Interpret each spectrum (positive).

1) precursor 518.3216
++++, over 60% at m/z 518.3214 [precursor].
+++, 25 to 60% at m/z 146.9823; 313.2759.
++, 5 to 25% at m/z 109.1000 [C8H13+]; 184.0748; 257.2475 [C16H33O2+]; 314.2720; 459.2473 [C21H41NaO7P+ loss of C3H9N]; 460.2548.
Annotation: A weak lead: LPC 16:0, C24H50NO7P, [M+Na]+. Estimated probability 0.61. tR 471 s.

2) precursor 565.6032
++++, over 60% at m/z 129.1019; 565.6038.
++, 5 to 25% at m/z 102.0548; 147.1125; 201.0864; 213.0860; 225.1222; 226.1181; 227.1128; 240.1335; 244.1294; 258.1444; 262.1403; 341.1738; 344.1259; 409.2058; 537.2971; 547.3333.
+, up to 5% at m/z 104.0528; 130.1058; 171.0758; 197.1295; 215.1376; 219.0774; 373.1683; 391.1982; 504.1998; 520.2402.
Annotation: Fragments with one fitting formula: 147.1125 C6H15N2O2+, 102.0548 C4H8NO2+. tR 251 s.

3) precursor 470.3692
++++, over 60% at m/z 453.3444 [C23H49O8+ loss of NH3].
+++, 25 to 60% at m/z 327.2007 [C14H31O8+ loss of C9H21N]; 454.3483; 470.3685 [precursor].
++, 5 to 25% at m/z 133.0863 [C6H13O3+]; 171.1747 [C11H23O+]; 177.1100; 215.1993 [C13H27O2+]; 221.1387 [C10H21O5+]; 259.2245; 365.2916 [C19H41O6+ loss of C4H11NO2].
Annotation: [M+NH4]+ of C23H48O8; best candidate, uncertain: CCCCCCCCCOCCOCCOCCOCCOCCOCCOCCO. Class: Organooxygen compounds. Estimated probability 0.52. tR 456 s.
Chance of each structure for C23H48O8 [M+NH4]+: CCCCCCCCCOCCOCCOCCOCCOCCOCCOCCO 52%; other 48%

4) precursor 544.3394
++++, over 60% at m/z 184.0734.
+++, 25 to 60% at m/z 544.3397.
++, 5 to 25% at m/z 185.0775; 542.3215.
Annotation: A weak lead: LPC 20:4, C28H50NO7P, [M+H]+. Estimated probability 0.52. tR 459 s.

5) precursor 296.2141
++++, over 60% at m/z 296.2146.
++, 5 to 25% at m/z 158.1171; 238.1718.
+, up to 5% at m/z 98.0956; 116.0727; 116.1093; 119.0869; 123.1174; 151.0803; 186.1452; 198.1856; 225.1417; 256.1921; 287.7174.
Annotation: Fragments with one fitting formula: 123.1174 C9H15+, 98.0956 C6H12N+. tR 218 s.

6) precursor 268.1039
++++, over 60% at m/z 136.0614 [C5H6N5+ protonated adenine].
+++, 25 to 60% at m/z 137.0462 [C5H5N4O+ loss of C5H9NO3]; 268.1039 [precursor].
Annotation: Likely Adenosine, Nc1ncnc2c1ncn2C1OC(CO)C(O)C1O (C10H13N5O4, [M+H]+). Class: Purine nucleosides. Estimated probability 0.84. tR 34 s.
Chance of each structure for C10H13N5O4 [M+H]+: Adenosine, Nc1ncnc2c1ncn2C1OC(CO)C(O)C1O 84%; other 16%

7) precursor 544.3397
++++, over 60% at m/z 184.0736.
+++, 25 to 60% at m/z 544.3380 [precursor].
++, 5 to 25% at m/z 124.9999 [C2H6O4P+]; 185.0773.
+, up to 5% at m/z 542.3179.
Annotation: A weak lead: LPC 20:4, C28H50NO7P, [M+H]+. Estimated probability 0.53. tR 458 s.

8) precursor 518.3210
++++, over 60% at m/z 518.3214 [precursor].
+++, 25 to 60% at m/z 459.2479 [C21H41NaO7P+ loss of C3H9N].
++, 5 to 25% at m/z 146.9814; 184.0726; 313.2740 [C19H37O3+]; 314.2744; 460.2498.
+, up to 5% at m/z 257.2481 [C16H33O2+].
Annotation: A weak lead: LPC 16:0, C24H50NO7P, [M+Na]+. Estimated probability 0.59. tR 469 s.

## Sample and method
Species: Homo sapiens
MS platform: maXis
Preparation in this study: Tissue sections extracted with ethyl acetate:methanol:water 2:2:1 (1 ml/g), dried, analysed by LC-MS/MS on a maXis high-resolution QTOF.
Clinical group: cystic fibrosis
Material: lung tissue
Extract: ethyl acetate:methanol:water 2:2:1
Title: Cystic Fibrosis Human lung tissue
Repository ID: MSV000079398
